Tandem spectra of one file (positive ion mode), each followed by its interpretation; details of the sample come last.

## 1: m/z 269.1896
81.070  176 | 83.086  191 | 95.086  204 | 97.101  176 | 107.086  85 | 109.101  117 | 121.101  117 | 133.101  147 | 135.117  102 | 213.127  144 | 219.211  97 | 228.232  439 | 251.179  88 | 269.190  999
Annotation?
Small ions: 135.117 C10H15+, 121.101 C9H13+, 109.101 C8H13+, 107.086 C8H11+, 97.101 C7H13+, 95.086 C7H11+, 83.086 C6H11+, 81.070 C6H9+. RT = 10.8 min

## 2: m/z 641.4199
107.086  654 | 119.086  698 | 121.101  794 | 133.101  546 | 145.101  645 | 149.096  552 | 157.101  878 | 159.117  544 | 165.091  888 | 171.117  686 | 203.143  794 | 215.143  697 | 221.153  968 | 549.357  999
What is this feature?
Small ions: 171.117 C13H15+, 159.117 C12H15+, 149.096 C10H13O+, 121.101 C9H13+, 119.086 C9H11+, 107.086 C8H11+. RT = 10.8 min

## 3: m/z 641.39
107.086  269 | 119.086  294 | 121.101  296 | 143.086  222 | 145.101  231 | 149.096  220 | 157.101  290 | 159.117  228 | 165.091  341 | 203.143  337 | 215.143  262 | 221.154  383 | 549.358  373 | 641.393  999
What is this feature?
Small ions: 159.117 C12H15+, 149.096 C10H13O+, 143.086 C11H11+, 121.101 C9H13+, 119.086 C9H11+, 107.086 C8H11+. RT = 10.9 min

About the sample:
Source given for the study: environmental samples
Acquired on: Q Exactive
Study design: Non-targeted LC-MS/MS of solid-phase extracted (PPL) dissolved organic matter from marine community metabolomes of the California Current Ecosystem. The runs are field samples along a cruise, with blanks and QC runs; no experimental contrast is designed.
Sample metadata: extract: PPL solid-phase extraction, methanol elution; latitude and longitude as deposited: 34.85 N, 121.60 W; method: C18 reverse phase, positive ESI, Q Exactive; material: seawater dissolved organic matter
Project: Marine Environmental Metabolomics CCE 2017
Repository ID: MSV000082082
